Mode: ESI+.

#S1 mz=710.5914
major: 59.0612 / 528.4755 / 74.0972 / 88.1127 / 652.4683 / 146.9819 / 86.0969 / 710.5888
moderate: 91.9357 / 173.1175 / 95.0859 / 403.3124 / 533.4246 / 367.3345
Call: By mass alone: 88.1127 C5H14N+, 74.0972 C4H12N+, 59.0612 C2H7N2+. Formula: undetermined. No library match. RT = 6.2 min

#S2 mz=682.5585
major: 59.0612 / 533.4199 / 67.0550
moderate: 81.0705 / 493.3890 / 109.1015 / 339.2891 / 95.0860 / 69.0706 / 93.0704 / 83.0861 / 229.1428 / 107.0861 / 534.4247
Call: By mass alone: 81.0705 C6H9+, 67.0550 C5H7+, 59.0612 C2H7N2+. Formula: undetermined. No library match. RT = 6.2 min

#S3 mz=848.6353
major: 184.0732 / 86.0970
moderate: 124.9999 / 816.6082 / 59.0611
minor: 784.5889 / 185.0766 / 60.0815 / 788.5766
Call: By mass alone: 86.0970 C5H12N+, 59.0611 C2H7N2+. Formula: undetermined. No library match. RT = 6.3 min

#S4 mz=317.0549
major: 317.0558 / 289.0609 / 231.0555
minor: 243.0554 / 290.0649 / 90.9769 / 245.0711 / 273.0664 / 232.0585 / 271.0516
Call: Losses from the precursor: CO to 289.0609, C3H2O3 to 231.0555. Formula candidates: C10H13N4O6S+ 0.73. If right, neutral C10H12N4O6S, [M+H]+. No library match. RT = 6.5 min

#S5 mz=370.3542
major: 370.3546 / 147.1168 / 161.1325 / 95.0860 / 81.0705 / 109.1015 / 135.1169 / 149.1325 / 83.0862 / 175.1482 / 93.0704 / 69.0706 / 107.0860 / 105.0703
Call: The ion is C27H45+. Likely class: Steroids and steroid derivatives. What was isolated is the M+1 isotope of that ion. RT = 6.7 min

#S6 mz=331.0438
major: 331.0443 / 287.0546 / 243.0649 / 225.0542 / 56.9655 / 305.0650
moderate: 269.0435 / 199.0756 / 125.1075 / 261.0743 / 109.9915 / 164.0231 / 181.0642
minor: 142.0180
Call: Losses from the precursor: CO2 to 287.0546. By mass alone: 125.1075 C7H13N2+. Formula candidates: C10H12N4O7P+ 0.11; C11H12ClN4O6+ 0.10. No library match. RT = 6.8 min

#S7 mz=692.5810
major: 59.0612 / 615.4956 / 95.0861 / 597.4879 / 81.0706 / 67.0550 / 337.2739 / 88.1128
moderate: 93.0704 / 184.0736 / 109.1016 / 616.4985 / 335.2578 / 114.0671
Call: By mass alone: 95.0861 C7H11+, 81.0706 C6H9+, 59.0612 C2H7N2+. Formula: undetermined. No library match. RT = 7.1 min

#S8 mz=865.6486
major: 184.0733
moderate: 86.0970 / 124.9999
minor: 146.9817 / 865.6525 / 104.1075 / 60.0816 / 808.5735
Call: A weak lead: PC 42:5, C50H90NO8P, [M+H]+. What was isolated is the M+1 isotope of that ion. RT = 7.6 min

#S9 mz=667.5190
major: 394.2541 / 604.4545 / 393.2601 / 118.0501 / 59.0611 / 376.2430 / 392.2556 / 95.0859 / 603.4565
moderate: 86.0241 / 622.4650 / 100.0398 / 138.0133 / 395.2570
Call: Losses from the precursor: C2H7N to 622.4650. By mass alone: 118.0501 C4H8NO3+, 95.0859 C7H11+, 59.0611 C2H7N2+. Formula: undetermined. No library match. RT = 7.7 min

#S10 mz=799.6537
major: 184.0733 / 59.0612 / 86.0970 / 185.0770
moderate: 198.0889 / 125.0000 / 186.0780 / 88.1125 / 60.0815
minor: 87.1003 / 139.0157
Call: By mass alone: 88.1125 C5H14N+, 86.0970 C5H12N+, 59.0612 C2H7N2+. Formula: undetermined. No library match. RT = 8.0 min

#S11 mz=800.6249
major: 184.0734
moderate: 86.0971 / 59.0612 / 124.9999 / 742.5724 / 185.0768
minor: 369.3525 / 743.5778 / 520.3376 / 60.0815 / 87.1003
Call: By mass alone: 86.0971 C5H12N+, 59.0612 C2H7N2+. Formula: undetermined. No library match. RT = 8.2 min

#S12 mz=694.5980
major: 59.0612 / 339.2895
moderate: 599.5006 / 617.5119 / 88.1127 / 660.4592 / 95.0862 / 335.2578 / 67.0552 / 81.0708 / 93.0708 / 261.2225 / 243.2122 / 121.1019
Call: Tentative composition C42H80NO6+. RT = 8.5 min

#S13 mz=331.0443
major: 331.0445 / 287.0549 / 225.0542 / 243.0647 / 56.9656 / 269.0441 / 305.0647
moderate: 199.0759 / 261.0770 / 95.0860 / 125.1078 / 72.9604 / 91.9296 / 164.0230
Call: Losses from the precursor: CO2 to 287.0549. By mass alone: 125.1078 C7H13N2+, 95.0860 C7H11+. Formula: undetermined. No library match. RT = 8.5 min

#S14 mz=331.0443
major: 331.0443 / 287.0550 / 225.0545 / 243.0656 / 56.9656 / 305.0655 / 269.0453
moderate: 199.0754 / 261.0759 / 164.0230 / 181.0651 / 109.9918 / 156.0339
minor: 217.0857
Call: Losses from the precursor: CO2 to 287.0550. Formula: undetermined. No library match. RT = 9.3 min

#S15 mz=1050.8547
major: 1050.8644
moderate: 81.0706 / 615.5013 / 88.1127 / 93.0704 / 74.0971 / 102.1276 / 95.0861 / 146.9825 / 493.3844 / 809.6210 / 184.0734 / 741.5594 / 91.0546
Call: By mass alone: 93.0704 C7H9+, 88.1127 C5H14N+, 81.0706 C6H9+. Formula: undetermined. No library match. RT = 9.9 min

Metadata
Species: Homo sapiens
Sample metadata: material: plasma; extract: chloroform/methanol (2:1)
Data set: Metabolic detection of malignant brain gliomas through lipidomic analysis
